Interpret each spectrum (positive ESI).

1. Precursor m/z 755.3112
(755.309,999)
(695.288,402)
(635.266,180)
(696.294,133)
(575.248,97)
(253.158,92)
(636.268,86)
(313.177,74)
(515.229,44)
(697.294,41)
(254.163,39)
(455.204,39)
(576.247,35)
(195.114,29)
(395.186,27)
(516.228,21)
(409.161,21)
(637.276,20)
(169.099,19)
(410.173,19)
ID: Neutral losses: C2H4O2 to 695.288, C6H12O6 to 575.248. It comes off at 5.5 min.

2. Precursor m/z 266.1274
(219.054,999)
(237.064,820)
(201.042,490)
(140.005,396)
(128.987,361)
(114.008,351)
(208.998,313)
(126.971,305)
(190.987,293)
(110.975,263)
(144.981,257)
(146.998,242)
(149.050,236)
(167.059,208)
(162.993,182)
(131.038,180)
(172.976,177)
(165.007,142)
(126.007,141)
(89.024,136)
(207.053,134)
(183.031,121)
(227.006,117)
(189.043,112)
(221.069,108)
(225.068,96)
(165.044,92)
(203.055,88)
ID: Neutral losses: C2H7N to 221.069, C3H9N to 207.053. It comes off at 5.4 min.

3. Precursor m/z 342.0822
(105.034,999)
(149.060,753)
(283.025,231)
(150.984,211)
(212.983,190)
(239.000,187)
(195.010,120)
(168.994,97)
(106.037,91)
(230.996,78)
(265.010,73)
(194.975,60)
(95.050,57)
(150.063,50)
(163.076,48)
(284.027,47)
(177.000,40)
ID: Likely calcium adduct ion: CaC17H19N2OCl+. It comes off at 6.0 min.

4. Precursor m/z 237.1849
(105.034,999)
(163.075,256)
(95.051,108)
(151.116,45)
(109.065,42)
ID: Likely formula C15H24O2 ([M+H]+, ion C15H25O2+). This scan alone may not settle the call. It comes off at 5.3 min.
Peaks: 109.065 = C7H9O+ | 105.034 = C7H5O+ | 95.051 = C6H7O+

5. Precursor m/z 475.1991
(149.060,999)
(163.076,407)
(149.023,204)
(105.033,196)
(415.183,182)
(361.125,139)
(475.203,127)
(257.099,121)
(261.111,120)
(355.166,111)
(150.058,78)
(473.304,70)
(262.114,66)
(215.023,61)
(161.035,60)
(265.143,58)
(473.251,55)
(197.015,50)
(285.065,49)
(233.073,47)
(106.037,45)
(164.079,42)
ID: Likely formula C25H30O9 ([M+H]+, ion C25H31O9+). Class: Benzene and substituted derivatives. This ion alone may not settle the call. It comes off at 5.7 min.
Peaks: 475.203 = C25H31O9+ precursor | 361.125 = C19H21O7+ | 265.143 = C15H21O4+ | 261.111 = C15H17O4+ | 257.099 = C19H13O+ | 163.076 = C10H11O2+ | 149.060 = C9H9O2+ | 149.023 = C8H5O3+ | 105.033 = C7H5O+

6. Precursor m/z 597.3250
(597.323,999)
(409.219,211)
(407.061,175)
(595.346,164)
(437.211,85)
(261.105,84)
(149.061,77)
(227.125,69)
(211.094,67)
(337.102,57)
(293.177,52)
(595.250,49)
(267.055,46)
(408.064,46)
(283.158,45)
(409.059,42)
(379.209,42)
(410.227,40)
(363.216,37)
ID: Ion formula C29H50NaO11+; adduct and structure open. This scan alone may not settle the call. It comes off at 5.7 min.

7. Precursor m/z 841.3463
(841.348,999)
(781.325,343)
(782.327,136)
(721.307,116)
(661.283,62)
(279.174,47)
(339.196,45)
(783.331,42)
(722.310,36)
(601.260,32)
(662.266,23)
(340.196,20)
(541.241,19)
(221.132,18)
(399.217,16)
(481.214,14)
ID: Neutral losses: C2H4O2 to 781.325, C6H12O6 to 661.283. It comes off at 5.7 min.

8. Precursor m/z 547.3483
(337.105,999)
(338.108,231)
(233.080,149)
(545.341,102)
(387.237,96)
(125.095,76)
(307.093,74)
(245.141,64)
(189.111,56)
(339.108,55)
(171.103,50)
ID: Ion formula probably C28H51O10+. This scan alone may not settle the call. Much of the strong signal is not assigned to this ion. It comes off at 5.6 min.

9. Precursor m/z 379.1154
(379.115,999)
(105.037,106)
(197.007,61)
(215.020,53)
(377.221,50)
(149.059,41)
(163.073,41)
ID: Ion formula probably C20H20NaO6+. This scan alone may not settle the call. It comes off at 5.6 min.

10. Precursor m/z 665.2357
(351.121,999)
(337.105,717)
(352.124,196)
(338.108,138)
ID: Formula candidates: C39H37O10+ 0.12. It comes off at 6.4 min.

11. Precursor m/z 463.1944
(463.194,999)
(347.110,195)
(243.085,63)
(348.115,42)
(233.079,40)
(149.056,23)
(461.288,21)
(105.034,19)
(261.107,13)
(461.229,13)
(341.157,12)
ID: Ion formula probably C22H32NaO9+. It comes off at 5.4 min.
Peaks: 463.194 = C22H32NaO9+ precursor | 347.110 = C16H20NaO7+ | 261.107 = C13H18NaO4+ | 105.034 = C7H5O+

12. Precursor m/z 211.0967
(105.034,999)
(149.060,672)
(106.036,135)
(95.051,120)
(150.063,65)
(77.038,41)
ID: Likely 2-(2-Hydroxyethoxy)ethyl benzoate, O=C(OCCOCCO)c1ccccc1 (C11H14O4, [M+H]+). Class: Benzene and substituted derivatives. It comes off at 5.7 min.
Structure candidates for C11H14O4 [M+H]+, most likely first: 75% 2-(2-Hydroxyethoxy)ethyl benzoate, O=C(OCCOCCO)c1ccccc1 | 25% none of these
Peaks: 149.060 = C9H9O2+ (*CCOC(=O)c1ccccc1) | 105.034 = C7H5O+ benzoyl | 95.051 = C6H7O+ | 77.038 = C6H5+ phenyl

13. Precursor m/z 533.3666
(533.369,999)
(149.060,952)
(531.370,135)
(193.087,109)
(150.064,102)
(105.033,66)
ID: Ion formula probably C26H54NaO9+. This ion alone may not settle the call. It comes off at 6.4 min.
Peaks: 533.369 = C26H54NaO9+ precursor | 193.087 = C11H13O3+ | 149.060 = C9H9O2+ | 105.033 = C7H5O+

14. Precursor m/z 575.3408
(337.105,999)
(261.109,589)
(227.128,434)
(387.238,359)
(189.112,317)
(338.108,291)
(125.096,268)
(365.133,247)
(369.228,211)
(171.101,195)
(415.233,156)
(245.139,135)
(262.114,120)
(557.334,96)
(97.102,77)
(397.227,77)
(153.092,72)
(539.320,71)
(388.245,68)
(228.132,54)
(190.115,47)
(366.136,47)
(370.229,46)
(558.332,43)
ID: Ion formula probably C29H51O11+. Much of the strong signal is not assigned to this ion. It comes off at 5.7 min.

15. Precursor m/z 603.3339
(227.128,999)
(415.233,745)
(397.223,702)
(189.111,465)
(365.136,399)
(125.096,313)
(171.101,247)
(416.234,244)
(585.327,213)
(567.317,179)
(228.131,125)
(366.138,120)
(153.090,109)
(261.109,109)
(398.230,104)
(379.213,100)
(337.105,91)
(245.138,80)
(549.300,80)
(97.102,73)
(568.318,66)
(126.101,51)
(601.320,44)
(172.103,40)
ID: Ion formula probably C30H51O12+. This ion alone may not settle the call. It comes off at 5.8 min.
Peaks: 585.327 = C30H49O11+ (H2O lost) | 567.317 = C30H47O10+ (2 H2O lost) | 415.233 = C21H35O8+ | 397.223 = C21H33O7+ | 379.213 = C21H31O6+ | 261.109 = C15H17O4+ | 245.138 = C12H21O5+ | 227.128 = C12H19O4+ | 189.111 = C9H17O4+ | 171.101 = C9H15O3+ | 153.090 = C9H13O2+ | 125.096 = C8H13O+ | 97.102 = C7H13+

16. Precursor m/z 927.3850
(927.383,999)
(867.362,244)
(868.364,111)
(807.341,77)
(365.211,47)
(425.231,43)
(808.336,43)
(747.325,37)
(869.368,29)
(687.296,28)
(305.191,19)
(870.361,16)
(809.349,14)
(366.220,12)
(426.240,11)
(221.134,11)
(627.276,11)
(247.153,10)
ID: Neutral losses: C2H4O2 to 867.362, C6H12O6 to 747.325. It comes off at 5.9 min.

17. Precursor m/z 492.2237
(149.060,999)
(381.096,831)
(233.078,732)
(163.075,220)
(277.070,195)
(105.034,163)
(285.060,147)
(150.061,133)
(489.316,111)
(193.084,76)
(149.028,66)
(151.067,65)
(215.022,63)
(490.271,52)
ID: Ion formula C25H34NO9+; adduct and structure open. This ion alone may not settle the call. It comes off at 5.7 min.

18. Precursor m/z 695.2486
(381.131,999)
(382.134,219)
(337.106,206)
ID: Formula candidates: C28H43N2O18+ 0.12. It comes off at 5.8 min.

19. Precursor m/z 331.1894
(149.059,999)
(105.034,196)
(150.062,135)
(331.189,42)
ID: Tentatively 2-(2-heptoxyethoxy)ethyl benzoate, CCCCCCCOCCOCCOC(=O)c1ccccc1 (C18H28O4, [M+Na]+). It comes off at 5.9 min.
Structure candidates for C18H28O4 [M+Na]+, most likely first: 58% 2-(2-heptoxyethoxy)ethyl benzoate, CCCCCCCOCCOCCOC(=O)c1ccccc1 | 42% none of these
Peaks: 331.189 = C18H28NaO4+ precursor | 105.034 = C7H5O+

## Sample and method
Species: Homo sapiens
Acquired on: maXis
Preparation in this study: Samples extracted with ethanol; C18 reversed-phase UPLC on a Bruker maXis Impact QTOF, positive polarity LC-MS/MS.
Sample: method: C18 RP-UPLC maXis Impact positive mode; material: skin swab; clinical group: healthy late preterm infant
